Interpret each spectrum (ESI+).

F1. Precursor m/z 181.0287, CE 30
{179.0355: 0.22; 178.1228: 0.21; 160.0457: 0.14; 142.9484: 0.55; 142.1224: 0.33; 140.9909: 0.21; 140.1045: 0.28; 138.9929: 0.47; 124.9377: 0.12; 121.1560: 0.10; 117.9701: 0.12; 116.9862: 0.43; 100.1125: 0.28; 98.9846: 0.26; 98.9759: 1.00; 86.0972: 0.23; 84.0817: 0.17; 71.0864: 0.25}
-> No confident formula. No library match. The spectrum may be mixed. RT = 14.3 min

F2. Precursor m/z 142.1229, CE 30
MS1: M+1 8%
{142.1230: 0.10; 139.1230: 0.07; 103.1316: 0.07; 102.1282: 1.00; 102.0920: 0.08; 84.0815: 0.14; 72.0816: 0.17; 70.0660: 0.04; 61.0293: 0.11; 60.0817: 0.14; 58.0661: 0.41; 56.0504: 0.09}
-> C8H16NO+; most likely C8H15NO as [M+H]+. No structure assigned. RT = 14.4 min.
Peaks:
- 56.0504: C3H6N+ (loss of C5H10O)
- 58.0661: C3H8N+ (loss of C5H8O)
- 60.0817: C3H10N+ (loss of C5H6O)
- 70.0660: C4H8N+ (loss of C4H8O)
- 72.0816: C4H10N+ (loss of C4H6O)
- 84.0815: C5H10N+ (loss of C3H6O)
- 102.0920: C5H12NO+ (loss of C3H4)
- 142.1230: C8H16NO+ (precursor)

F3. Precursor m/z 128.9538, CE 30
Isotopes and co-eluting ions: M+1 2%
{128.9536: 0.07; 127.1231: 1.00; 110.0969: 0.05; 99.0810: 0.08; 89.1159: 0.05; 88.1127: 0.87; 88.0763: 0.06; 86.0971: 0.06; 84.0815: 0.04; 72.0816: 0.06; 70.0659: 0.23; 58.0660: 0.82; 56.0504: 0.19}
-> No confident formula. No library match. RT = 14.4 min

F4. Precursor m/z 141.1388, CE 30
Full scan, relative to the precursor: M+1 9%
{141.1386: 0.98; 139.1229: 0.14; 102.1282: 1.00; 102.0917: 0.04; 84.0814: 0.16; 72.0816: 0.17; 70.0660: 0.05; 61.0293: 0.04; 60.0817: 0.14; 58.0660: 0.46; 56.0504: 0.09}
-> C8H17N2+; most likely C8H16N2 as [M+H]+. No structure assigned. RT = 14.4 min.
Peaks:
- 56.0504: C3H6N+ (loss of C5H11N)
- 58.0660: C3H8N+ (loss of C5H9N)
- 60.0817: C3H10N+ (loss of C5H7N)
- 70.0660: C4H8N+ (loss of C4H9N)
- 72.0816: C4H10N+ (loss of C4H7N)
- 84.0814: C5H10N+ (loss of C3H7N)
- 102.1282: C6H16N+ (loss of C2HN)
- 141.1386: C8H17N2+ (precursor)

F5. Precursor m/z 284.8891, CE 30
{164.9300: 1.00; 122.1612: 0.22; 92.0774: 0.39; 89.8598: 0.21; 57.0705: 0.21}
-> Reads as inorganic or metal-containing ion. This scan alone may not settle the call. The spectrum may be mixed. RT = 14.4 min

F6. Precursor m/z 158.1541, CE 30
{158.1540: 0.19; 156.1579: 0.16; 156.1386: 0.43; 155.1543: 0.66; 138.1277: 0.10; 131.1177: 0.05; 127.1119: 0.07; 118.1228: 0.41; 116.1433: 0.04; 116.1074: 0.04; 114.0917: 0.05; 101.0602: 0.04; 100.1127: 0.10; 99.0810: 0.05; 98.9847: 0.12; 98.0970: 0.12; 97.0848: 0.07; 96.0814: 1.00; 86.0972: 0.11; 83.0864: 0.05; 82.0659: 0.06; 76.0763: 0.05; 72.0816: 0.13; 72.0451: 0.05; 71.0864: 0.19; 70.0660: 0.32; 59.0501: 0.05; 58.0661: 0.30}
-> C9H20NO+; most likely C9H19NO as [M+H]+. No structure assigned. The spectrum may be mixed. RT = 14.4 min.
Peaks:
- 58.0661: C3H8N+
- 59.0501: C3H7O+ (loss of C6H13N)
- 70.0660: C4H8N+ (loss of C5H12O)
- 71.0864: C5H11+ (loss of C4H9NO)
- 72.0451: C3H6NO+ (loss of C6H14)
- 72.0816: C4H10N+ (loss of C5H10O)
- 76.0763: C3H10NO+ (loss of C6H10)
- 82.0659: C5H8N+ (loss of C4H12O)
- 83.0864: C6H11+ (loss of C3H9NO)
- 86.0972: C5H12N+ (loss of C4H8O)
- 96.0814: C6H10N+ (loss of C3H10O)
- 98.0970: C6H12N+ (loss of C3H8O)
- 99.0810: C6H11O+ (loss of C3H9N)
- 100.1127: C6H14N+ (loss of C3H6O)
- 114.0917: C6H12NO+ (loss of C3H8)
- 116.1074: C6H14NO+ (loss of C3H6)
- 116.1433: C7H18N+ (loss of C2H2O)
- 118.1228: C6H16NO+ (loss of C3H4)
- 127.1119: C8H15O+ (loss of CH5N)
- 158.1540: C9H20NO+ (precursor)

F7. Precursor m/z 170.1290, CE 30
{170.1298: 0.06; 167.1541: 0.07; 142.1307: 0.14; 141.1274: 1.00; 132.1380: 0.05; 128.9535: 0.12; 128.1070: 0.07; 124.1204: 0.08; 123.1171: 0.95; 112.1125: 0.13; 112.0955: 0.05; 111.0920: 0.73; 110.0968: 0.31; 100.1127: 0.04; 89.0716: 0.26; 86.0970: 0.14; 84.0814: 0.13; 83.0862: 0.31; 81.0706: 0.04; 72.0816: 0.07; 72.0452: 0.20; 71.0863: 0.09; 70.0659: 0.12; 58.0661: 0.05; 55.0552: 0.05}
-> Best ion formula, uncertain: C8H16N3O+. The spectrum may be mixed. RT = 14.4 min.
Peaks:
- 55.0552: C4H7+
- 58.0661: C3H8N+
- 70.0659: C4H8N+
- 71.0863: C5H11+ (loss of C3H5N3O)
- 72.0452: C3H6NO+ (loss of C5H10N2)
- 72.0816: C4H10N+ (loss of C4H6N2O)
- 81.0706: C6H9+ (loss of C2H7N3O)
- 83.0862: C6H11+ (loss of C2H5N3O)
- 84.0814: C5H10N+ (loss of C3H6N2O)
- 86.0970: C5H12N+ (loss of C3H4N2O)
- 89.0716: C3H9N2O+ (loss of C5H7N)
- 100.1127: C6H14N+ (loss of C2H2N2O)
- 110.0968: C7H12N+ (loss of CH4N2O)
- 111.0920: C6H11N2+ (loss of C2H5NO)
- 112.1125: C7H14N+ (loss of CH2N2O)
- 128.1070: C7H14NO+ (loss of CH2N2)
- 170.1298: C8H16N3O+ (precursor)

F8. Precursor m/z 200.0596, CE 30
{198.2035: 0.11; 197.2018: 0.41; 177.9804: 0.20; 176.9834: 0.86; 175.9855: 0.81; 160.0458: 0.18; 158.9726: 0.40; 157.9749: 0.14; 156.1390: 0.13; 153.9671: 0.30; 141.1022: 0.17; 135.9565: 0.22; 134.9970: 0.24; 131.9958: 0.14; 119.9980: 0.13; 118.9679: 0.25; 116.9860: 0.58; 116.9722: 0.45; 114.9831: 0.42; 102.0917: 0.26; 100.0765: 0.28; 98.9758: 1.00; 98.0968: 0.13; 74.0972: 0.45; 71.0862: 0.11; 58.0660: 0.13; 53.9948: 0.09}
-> Low-mass fragments fit 102.0917 C5H12NO+, 71.0862 C5H11+. No confident formula. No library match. The spectrum may be mixed. RT = 14.4 min

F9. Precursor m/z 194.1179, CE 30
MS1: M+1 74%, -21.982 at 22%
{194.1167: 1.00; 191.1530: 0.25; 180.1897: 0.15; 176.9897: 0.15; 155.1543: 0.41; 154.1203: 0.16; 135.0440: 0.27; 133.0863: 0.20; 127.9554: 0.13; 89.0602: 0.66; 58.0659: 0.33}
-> Precursor loses C3H9N to 135.0440. Low-mass fragments fit 89.0602 C4H9O2+. No confident formula. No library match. RT = 14.4 min

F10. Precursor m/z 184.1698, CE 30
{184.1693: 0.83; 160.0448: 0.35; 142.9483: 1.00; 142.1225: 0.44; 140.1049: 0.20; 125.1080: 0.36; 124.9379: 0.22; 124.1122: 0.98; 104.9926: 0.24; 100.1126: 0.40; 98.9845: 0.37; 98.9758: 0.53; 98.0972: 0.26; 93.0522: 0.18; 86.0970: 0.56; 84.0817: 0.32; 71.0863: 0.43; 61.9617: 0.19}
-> C11H22NO+; most likely C11H21NO as [M+H]+. No structure assigned. The spectrum may be mixed. RT = 14.4 min

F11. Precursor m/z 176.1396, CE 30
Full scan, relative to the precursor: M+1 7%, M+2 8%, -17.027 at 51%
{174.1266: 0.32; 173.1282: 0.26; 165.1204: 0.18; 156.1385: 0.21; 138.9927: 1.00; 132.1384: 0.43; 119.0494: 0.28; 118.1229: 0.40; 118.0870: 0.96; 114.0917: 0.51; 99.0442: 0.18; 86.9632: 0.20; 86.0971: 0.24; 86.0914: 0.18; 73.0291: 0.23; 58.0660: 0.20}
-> Low-mass fragments fit 132.1384 C7H18NO+, 118.1229 C6H16NO+, 118.0870 C5H12NO2+, 114.0917 C6H12NO+, 86.0971 C5H12N+, 73.0291 C3H5O2+. No confident formula. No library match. RT = 14.4 min

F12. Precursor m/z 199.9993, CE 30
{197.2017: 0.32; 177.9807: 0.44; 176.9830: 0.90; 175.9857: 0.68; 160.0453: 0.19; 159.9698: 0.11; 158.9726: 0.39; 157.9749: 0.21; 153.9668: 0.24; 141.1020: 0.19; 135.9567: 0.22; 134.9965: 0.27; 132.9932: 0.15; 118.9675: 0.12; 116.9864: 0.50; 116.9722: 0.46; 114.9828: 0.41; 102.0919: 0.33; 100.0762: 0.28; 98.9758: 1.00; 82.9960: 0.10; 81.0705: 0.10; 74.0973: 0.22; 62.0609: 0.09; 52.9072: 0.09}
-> Reads as inorganic or metal-containing ion. The spectrum may be mixed. RT = 14.4 min

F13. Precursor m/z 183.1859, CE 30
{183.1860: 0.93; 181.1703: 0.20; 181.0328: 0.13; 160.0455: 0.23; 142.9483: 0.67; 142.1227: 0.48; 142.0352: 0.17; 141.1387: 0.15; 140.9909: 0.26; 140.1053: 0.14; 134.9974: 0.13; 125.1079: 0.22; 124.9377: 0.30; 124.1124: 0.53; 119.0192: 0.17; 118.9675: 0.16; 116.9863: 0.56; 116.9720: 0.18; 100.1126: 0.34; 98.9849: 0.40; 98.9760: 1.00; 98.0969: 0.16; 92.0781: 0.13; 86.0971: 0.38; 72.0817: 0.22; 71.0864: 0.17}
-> Best ion formula, uncertain: C11H23N2+. This scan alone may not settle the call. Much of the strong signal is not assigned to this ion. The spectrum may be mixed. RT = 14.4 min

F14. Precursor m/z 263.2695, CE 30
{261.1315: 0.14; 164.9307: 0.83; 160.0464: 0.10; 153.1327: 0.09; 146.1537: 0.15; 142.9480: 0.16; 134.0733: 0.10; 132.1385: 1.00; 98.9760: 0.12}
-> Best ion formula, uncertain: C14H35N2O2+. This ion alone may not settle the call. Much of the strong signal is not assigned to this ion. The spectrum may be mixed. RT = 14.4 min

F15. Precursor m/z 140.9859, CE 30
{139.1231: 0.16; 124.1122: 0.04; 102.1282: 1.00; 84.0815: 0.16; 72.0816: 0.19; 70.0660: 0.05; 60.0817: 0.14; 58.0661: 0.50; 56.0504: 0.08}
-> No confident formula. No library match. The spectrum may be mixed. RT = 14.4 min

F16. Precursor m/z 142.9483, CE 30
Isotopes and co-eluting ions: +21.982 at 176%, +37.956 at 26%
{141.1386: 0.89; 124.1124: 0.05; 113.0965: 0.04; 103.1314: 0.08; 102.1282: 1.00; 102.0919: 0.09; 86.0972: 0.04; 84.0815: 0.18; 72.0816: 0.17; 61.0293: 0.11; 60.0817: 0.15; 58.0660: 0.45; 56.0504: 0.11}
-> No confident formula. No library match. RT = 14.4 min

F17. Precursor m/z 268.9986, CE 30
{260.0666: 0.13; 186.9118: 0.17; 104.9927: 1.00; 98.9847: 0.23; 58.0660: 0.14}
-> Probably not a sample metabolite as such: salt cluster ion, C6H9O6Na4+. This scan alone may not settle the call. The spectrum may be mixed. RT = 14.4 min

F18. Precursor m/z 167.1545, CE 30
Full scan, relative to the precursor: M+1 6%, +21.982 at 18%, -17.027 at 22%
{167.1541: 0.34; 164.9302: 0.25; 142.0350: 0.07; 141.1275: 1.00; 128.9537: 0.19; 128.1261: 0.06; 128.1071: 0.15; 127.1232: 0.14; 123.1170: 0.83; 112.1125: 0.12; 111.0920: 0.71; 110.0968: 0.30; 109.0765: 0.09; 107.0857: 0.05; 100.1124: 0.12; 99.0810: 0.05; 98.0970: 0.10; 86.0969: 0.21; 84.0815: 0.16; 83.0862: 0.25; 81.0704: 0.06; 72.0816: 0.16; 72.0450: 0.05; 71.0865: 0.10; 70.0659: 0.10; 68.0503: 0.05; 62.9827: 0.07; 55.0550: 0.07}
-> Ion formula C10H19N2+; adduct and structure open. This scan alone may not settle the call. RT = 14.4 min.
Peaks:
- 55.0550: C4H7+
- 68.0503: C4H6N+ (loss of C6H13N)
- 70.0659: C4H8N+ (loss of C6H11N)
- 71.0865: C5H11+ (loss of C5H8N2)
- 72.0816: C4H10N+ (loss of C6H9N)
- 81.0704: C6H9+ (loss of C4H10N2)
- 83.0862: C6H11+ (loss of C4H8N2)
- 84.0815: C5H10N+ (loss of C5H9N)
- 86.0969: C5H12N+ (loss of C5H7N)
- 98.0970: C6H12N+ (loss of C4H7N)
- 100.1124: C6H14N+ (loss of C4H5N)
- 107.0857: C8H11+ (loss of C2H8N2)
- 109.0765: C6H9N2+ (loss of C4H10)
- 110.0968: C7H12N+ (loss of C3H7N)
- 111.0920: C6H11N2+ (loss of C4H8)
- 112.1125: C7H14N+ (loss of C3H5N)
- 123.1170: C9H15+ (loss of CH4N2)
- 127.1232: C7H15N2+ (loss of C3H4)
- 167.1541: C10H19N2+ (precursor)

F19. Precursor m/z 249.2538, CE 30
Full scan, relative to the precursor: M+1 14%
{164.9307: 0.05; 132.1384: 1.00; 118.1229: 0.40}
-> Low-mass fragments fit 132.1384 C7H18NO+, 118.1229 C6H16NO+. No confident formula. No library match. RT = 14.5 min

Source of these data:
Organism or sample type: Homo sapiens
Mass spectrometer: Thermo Q Exactive Orbitrap
Strain: K562
Genotype: IFITM3 overexpression
Material: cultured cells
This injection: group: K562 Oe-IFITM3; chromatography: Reversed phase; ACQUITY UPLC HSS T3 (150 x 2.1mm,1.8um)
Study: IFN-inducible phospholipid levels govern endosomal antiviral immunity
